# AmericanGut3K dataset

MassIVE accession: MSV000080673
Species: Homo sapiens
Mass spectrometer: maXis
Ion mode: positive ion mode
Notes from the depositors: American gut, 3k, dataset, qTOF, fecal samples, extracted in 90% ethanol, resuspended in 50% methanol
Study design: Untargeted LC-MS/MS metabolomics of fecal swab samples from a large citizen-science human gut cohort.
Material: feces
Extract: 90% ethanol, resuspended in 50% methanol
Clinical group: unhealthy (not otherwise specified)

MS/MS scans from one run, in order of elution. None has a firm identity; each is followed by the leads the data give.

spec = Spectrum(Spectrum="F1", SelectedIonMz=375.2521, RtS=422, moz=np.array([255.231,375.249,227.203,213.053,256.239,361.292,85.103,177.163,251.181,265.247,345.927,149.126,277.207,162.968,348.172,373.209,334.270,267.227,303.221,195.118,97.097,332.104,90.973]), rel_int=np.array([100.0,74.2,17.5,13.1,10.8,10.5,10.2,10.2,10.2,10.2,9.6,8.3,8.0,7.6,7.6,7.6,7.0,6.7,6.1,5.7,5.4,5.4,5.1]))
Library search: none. Ranked ion formulas (unconfirmed): C23H35O4+ (score 0.12, explains 28%).

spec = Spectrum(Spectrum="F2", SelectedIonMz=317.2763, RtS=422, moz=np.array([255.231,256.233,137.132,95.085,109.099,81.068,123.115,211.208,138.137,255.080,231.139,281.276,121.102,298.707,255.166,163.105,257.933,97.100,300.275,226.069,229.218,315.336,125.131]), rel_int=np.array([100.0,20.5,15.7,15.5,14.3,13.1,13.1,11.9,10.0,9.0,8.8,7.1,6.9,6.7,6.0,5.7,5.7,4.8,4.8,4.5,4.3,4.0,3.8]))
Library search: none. No formula scored well. Fragments with one fitting formula: 95.085 C7H11+.

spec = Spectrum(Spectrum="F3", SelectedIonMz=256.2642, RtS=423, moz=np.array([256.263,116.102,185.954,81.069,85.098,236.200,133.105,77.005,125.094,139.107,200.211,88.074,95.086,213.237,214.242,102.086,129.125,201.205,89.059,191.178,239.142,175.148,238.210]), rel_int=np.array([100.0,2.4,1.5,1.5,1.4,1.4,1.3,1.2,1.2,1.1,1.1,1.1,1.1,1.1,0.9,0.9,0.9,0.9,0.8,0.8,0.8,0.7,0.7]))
Ion formula C16H34NO+; adduct and structure open. This scan alone may not settle the call.
